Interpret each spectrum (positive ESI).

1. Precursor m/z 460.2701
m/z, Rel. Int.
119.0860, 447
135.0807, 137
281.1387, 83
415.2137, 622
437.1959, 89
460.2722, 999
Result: Best ion formula, uncertain: C26H38NO6+. Confidence 0.59. RT = 0.6 min.
Annotated peaks: m/z 119.0860 C9H11+ | m/z 135.0807 C9H11O+ | m/z 281.1387 C15H21O5+ | m/z 415.2137 C24H31O6+ | m/z 460.2722 precursor

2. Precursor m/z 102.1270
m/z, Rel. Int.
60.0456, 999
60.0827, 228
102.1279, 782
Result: Best ion formula, uncertain: C6H16N+. RT = 3.0 min

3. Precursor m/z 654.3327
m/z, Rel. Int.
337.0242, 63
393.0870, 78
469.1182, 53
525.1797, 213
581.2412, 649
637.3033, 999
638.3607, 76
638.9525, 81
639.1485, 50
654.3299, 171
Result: Tentatively CC(C)(C)c1ccc(OP2(=O)OCC3(CO2)COP(=O)(Oc2ccc(C(C)(C)C)cc2C(C)(C)C)OC3)c(C(C)(C)C)c1 (C33H50O8P2, [M+NH4]+). Confidence 0.63. RT = 2.6 min.
Annotated peaks: m/z 393.0870 C15H23O8P2+ | m/z 469.1182 C21H27O8P2+ | m/z 525.1797 C25H35O8P2+ | m/z 581.2412 C29H43O8P2+ | m/z 637.3033 C33H51O8P2+ | m/z 654.3299 precursor
Structure candidates for C33H50O8P2 [M+NH4]+, most likely first: CC(C)(C)c1ccc(OP2(=O)OCC3(CO2)COP(=O)(Oc2ccc(C(C)(C)C)cc2C(C)(C)C)OC3)c(C(C)(C)C)c1 (0.63) | not listed (0.37)

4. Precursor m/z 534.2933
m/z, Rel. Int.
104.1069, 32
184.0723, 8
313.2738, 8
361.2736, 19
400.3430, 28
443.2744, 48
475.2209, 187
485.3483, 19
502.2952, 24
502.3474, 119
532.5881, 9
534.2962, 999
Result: Tentatively the lipid LPC 16:0 (C24H50NO7P, [M+K]+). Confidence 0.55. RT = 1.6 min.
Annotated peaks: m/z 104.1069 C5H14NO+ | m/z 313.2738 C19H37O3+ | m/z 361.2736 C23H37O3+ | m/z 400.3430 C23H46NO4+ | m/z 475.2209 C21H41KO7P+ | m/z 534.2962 precursor

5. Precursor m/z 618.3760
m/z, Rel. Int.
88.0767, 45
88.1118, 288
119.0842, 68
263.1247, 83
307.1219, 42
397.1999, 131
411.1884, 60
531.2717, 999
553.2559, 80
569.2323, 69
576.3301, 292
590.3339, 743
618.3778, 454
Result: Losses from the precursor: C3H6 to 576.3301. Fragments with one fitting formula: 88.1118 C5H14N+. RT = 2.9 min

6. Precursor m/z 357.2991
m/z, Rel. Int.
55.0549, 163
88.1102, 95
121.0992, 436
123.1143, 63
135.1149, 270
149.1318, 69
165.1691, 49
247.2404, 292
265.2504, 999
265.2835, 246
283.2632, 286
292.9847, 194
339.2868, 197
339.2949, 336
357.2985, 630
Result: The ion is C21H41O4+. A better scan would help confirm this. RT = 3.0 min

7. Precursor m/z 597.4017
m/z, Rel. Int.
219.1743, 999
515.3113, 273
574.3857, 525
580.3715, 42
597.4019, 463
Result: Best ion formula, uncertain: C34H53N4O5+. Confidence 0.59. RT = 3.4 min.
Annotated peaks: m/z 219.1743 C15H23O+ | m/z 580.3715 C34H50N3O5+ | m/z 597.4019 precursor
Structure candidates for C34H49N3O5 [M+NH4]+, most likely first: Cn1c(=O)n(Cc2cc(C(C)(C)C)c(O)c(C(C)(C)C)c2)c(=O)n(Cc2cc(C(C)(C)C)c(O)c(C(C)(C)C)c2)c1=O (0.50) | not listed (0.50)

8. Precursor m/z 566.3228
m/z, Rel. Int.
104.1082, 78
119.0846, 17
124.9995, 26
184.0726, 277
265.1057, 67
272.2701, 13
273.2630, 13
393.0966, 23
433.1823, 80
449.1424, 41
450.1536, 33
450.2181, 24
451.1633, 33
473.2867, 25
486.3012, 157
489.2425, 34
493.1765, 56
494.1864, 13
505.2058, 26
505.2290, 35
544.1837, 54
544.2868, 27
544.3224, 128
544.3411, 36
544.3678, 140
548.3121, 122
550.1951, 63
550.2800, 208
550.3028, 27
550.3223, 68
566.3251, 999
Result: The ion is C28H50NNaO7P+. A better scan would help confirm this. RT = 1.0 min

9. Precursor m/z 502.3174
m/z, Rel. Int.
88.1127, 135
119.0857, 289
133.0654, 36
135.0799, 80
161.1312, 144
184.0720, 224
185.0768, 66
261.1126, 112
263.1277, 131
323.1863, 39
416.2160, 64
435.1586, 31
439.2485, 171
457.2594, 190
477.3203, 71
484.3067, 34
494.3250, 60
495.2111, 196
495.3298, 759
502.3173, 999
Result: Losses from the precursor: C2H7N to 457.2594. Fragments with one fitting formula: 119.0857 C9H11+, 88.1127 C5H14N+. RT = 1.1 min

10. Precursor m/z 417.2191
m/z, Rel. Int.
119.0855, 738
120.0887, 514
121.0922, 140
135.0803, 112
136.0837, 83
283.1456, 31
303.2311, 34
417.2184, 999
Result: Tentative formulas, best first: C23H30FN2O4+ (88% of fragment height); C26H29N2O3+ (84% of fragment height). If right, neutral C23H29FN2O4, [M+H]+. Fragments with one fitting formula: 119.0855 C9H11+. RT = 0.8 min

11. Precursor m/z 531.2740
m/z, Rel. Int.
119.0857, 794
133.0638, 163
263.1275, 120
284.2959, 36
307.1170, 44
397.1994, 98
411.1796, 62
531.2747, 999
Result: Best ion formula, uncertain: C33H39O6+. This ion alone may not settle the call. Confidence 0.63. RT = 3.0 min.
Annotated peaks: m/z 119.0857 C9H11+ | m/z 133.0638 C9H9O+ | m/z 263.1275 C15H19O4+ | m/z 307.1170 C16H19O6+ | m/z 397.1994 C24H29O5+ | m/z 411.1796 C24H27O6+ | m/z 531.2747 precursor

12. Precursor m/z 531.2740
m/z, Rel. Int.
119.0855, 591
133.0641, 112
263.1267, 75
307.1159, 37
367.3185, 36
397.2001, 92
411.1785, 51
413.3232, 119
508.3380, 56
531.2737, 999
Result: Best ion formula, uncertain: C33H39O6+. This ion alone may not settle the call. Confidence 0.79. RT = 2.7 min.
Annotated peaks: m/z 119.0855 C9H11+ | m/z 133.0641 C9H9O+ | m/z 263.1267 C15H19O4+ | m/z 307.1159 C16H19O6+ | m/z 397.2001 C24H29O5+ | m/z 411.1785 C24H27O6+ | m/z 531.2737 precursor

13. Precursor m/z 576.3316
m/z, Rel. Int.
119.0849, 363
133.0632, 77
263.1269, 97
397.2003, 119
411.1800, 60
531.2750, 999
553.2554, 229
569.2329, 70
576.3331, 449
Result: Tentative formulas, best first: C35H46NO6+ (75% of fragment height). Losses from the precursor: C2H7N to 531.2750. RT = 2.8 min

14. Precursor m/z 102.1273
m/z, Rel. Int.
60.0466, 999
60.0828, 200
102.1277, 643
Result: Best ion formula, uncertain: C6H16N+. RT = 3.3 min

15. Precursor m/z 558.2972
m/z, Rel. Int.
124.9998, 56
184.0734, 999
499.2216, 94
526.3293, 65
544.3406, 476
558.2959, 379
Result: Tentatively the lipid LPC 18:2 (C26H50NO7P, [M+K]+). Confidence 0.60. RT = 1.2 min.
Annotated peaks: m/z 499.2216 C23H41KO7P+ | m/z 558.2959 precursor

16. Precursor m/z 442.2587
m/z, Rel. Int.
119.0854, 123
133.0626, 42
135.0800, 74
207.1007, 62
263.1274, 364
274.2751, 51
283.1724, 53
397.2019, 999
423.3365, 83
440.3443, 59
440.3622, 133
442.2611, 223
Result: Best ion formula, uncertain: C26H36NO5+. Possibly formed in the source. Confidence 0.81. RT = 1.1 min.
Annotated peaks: m/z 119.0854 C9H11+ | m/z 135.0800 C9H11O+ | m/z 207.1007 C12H15O3+ | m/z 263.1274 C15H19O4+ | m/z 397.2019 C24H29O5+ | m/z 442.2611 precursor

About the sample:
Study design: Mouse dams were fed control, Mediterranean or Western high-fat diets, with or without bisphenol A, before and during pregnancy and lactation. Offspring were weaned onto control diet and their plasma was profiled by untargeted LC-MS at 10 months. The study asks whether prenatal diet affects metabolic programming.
Run type: pooled QC
Title: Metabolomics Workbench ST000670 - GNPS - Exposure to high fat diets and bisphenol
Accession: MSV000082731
